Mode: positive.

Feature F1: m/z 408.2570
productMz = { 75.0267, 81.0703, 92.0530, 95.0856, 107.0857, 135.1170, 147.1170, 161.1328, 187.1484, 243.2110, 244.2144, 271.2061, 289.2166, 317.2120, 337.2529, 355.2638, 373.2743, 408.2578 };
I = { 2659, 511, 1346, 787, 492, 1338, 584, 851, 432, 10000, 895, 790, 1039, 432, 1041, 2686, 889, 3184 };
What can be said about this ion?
Best ion formula, uncertain: C23H38NO3S+. Confidence 0.57. It comes off at 345 s.
Chance of each structure for C23H37NO3S [M+H]+: CSCCNC(=O)C1CC23CCC4C(C)(C(=O)O)CCCC4(C)C2CCC1C3 (in silico) 11%; other 89%
Peaks: 408.2578 = precursor; 317.2120 = C20H29O3+; 289.2166 = C19H29O2+; 271.2061 = C19H27O+; 243.2110 = C18H27+; 187.1484 = C14H19+; 161.1328 = C12H17+; 147.1170 = C11H15+; 135.1170 = C10H15+; 107.0857 = C8H11+; 95.0856 = C7H11+; 92.0530 = C3H10NS+; 81.0703 = C6H9+; 75.0267 = C3H7S+

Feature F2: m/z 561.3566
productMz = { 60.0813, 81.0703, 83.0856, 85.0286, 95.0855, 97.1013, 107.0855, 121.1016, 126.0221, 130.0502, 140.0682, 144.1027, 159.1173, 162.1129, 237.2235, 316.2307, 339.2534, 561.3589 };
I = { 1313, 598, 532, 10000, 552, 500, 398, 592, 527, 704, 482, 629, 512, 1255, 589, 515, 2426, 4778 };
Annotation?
By mass alone: 162.1129 C7H16NO3+, 159.1173 C12H15+, 144.1027 C7H14NO2+, 130.0502 C5H8NO3+, 121.1016 C9H13+, 97.1013 C7H13+, 95.0855 C7H11+, 85.0286 C4H5O2+, 83.0856 C6H11+, 81.0703 C6H9+, 60.0813 C3H10N+. Possible markers: 85.0286 (the acylcarnitine marker). No confident formula. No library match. It comes off at 345 s.

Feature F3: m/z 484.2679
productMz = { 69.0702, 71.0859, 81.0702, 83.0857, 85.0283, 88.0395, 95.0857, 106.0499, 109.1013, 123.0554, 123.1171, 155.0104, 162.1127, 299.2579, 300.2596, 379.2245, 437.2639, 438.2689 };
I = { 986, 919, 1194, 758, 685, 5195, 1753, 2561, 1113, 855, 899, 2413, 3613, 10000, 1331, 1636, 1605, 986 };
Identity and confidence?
Probably LPS 15:0, C21H42NO9P, as [M+H]+. Confidence 0.90. It comes off at 346 s.
Peaks: 379.2245 = C18H36O6P+; 299.2579 = C18H35O3+; 162.1127 = C7H16NO3+; 155.0104 = C3H8O5P+; 123.1171 = C9H15+; 109.1013 = C8H13+; 106.0499 = C3H8NO3+; 95.0857 = C7H11+; 88.0395 = C3H6NO2+; 85.0283 = C4H5O2+; 83.0857 = C6H11+; 81.0702 = C6H9+; 71.0859 = C5H11+; 69.0702 = C5H9+

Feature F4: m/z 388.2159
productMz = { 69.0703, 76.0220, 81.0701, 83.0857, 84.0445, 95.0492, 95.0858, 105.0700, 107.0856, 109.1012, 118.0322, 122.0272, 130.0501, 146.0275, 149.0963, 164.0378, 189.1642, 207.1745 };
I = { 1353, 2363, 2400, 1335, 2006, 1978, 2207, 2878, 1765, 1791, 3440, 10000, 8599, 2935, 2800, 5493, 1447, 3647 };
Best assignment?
C19H34NO5S+; most likely C19H33NO5S as [M+H]+. No structure assigned. Likely class: Carboxylic acids and derivatives. Confidence 0.89. It comes off at 347 s.
Chance of each structure for C19H33NO5S [M+H]+: CCCCCCCCCC=CC(CC(=O)O)SCC(NC(C)=O)C(=O)O (in silico) 9%; CCCCCCCCCC1CC(SCC(NC(C)=O)C(=O)O)CC(=O)O1 (in silico) 3%; other 88%
Peaks: 207.1745 = C14H23O+; 189.1642 = C14H21+; 164.0378 = C5H10NO3S+; 149.0963 = C10H13O+; 146.0275 = C5H8NO2S+; 130.0501 = C5H8NO3+; 122.0272 = C3H8NO2S+; 118.0322 = C4H8NOS+; 109.1012 = C8H13+; 107.0856 = C8H11+; 105.0700 = C8H9+; 95.0858 = C7H11+; 95.0492 = C6H7O+; 84.0445 = C4H6NO+; 83.0857 = C6H11+; 81.0701 = C6H9+; 76.0220 = C2H6NS+; 69.0703 = C5H9+

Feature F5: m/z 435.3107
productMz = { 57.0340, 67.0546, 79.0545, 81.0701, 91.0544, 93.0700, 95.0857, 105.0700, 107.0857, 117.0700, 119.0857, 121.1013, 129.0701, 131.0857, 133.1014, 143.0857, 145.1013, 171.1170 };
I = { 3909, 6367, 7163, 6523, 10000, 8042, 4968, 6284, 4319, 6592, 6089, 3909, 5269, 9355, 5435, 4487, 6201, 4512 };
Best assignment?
C26H43O5+; most likely C26H42O5 as [M+H]+. No structure assigned. Confidence 0.78. It comes off at 348 s.
Peaks: 171.1170 = C13H15+; 145.1013 = C11H13+; 143.0857 = C11H11+; 133.1014 = C10H13+; 131.0857 = C10H11+; 129.0701 = C10H9+; 121.1013 = C9H13+; 119.0857 = C9H11+; 117.0700 = C9H9+; 107.0857 = C8H11+; 105.0700 = C8H9+; 95.0857 = C7H11+; 93.0700 = C7H9+; 91.0544 = C7H7+; 81.0701 = C6H9+; 79.0545 = C6H7+; 67.0546 = C5H7+; 57.0340 = C3H5O+

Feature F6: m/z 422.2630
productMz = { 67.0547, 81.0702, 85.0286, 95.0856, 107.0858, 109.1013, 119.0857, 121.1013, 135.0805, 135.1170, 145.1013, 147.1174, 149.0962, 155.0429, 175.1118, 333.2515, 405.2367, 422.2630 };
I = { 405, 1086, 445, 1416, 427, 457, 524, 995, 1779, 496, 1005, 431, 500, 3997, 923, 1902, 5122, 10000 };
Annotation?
Tentatively CCCCCCCCCCCCCC(=O)NCC(=O)NC(CC(N)=O)C(=O)O or a related isomer (C20H37N3O5, [M+Na]+). Likely class: Carboxylic acids and derivatives. Confidence 0.50. It comes off at 349 s.
Chance of each structure for C20H37N3O5 [M+Na]+: CCCCCCCCCCCCCC(=O)NCC(=O)NC(CC(N)=O)C(=O)O 12%; other 88%
Peaks: 422.2630 = precursor; 405.2367 = C20H34N2NaO5+; 333.2515 = C18H34N2NaO2+; 175.1118 = C12H15O+; 155.0429 = C4H8N2NaO3+; 149.0962 = C10H13O+; 147.1174 = C11H15+; 145.1013 = C11H13+; 135.1170 = C10H15+; 135.0805 = C9H11O+; 121.1013 = C9H13+; 119.0857 = C9H11+; 109.1013 = C8H13+; 107.0858 = C8H11+; 95.0856 = C7H11+; 85.0286 = C4H5O2+; 81.0702 = C6H9+; 67.0547 = C5H7+

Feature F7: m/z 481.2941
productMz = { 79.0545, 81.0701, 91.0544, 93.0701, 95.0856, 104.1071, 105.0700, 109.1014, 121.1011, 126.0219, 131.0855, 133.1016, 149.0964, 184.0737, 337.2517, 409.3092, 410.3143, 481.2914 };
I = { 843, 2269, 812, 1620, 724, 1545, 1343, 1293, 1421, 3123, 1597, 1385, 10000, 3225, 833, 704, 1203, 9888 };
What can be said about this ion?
By mass alone: 133.1016 C10H13+, 131.0855 C10H11+, 121.1011 C9H13+, 109.1014 C8H13+, 105.0700 C8H9+, 104.1071 C5H14NO+, 95.0856 C7H11+, 93.0701 C7H9+, 91.0544 C7H7+, 81.0701 C6H9+, 79.0545 C6H7+. Possible markers: 104.1071 (choline). No confident formula. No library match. It comes off at 351 s.

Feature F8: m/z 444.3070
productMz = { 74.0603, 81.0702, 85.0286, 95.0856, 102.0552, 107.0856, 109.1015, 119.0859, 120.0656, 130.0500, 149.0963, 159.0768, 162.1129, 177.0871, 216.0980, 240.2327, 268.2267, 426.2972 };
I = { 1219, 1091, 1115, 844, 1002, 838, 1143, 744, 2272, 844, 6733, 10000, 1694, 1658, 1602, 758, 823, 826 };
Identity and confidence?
Best ion formula, uncertain: C22H42N3O6+. Confidence 0.82. It comes off at 353 s.
Peaks: 426.2972 = C22H40N3O5+; 268.2267 = C16H30NO2+; 240.2327 = C15H30NO+; 216.0980 = C8H14N3O4+; 177.0871 = C6H13N2O4+; 162.1129 = C7H16NO3+; 159.0768 = C6H11N2O3+; 149.0963 = C10H13O+; 130.0500 = C5H8NO3+; 120.0656 = C4H10NO3+; 119.0859 = C9H11+; 109.1015 = C8H13+; 107.0856 = C8H11+; 102.0552 = C4H8NO2+; 95.0856 = C7H11+; 85.0286 = C4H5O2+; 81.0702 = C6H9+; 74.0603 = C3H8NO+
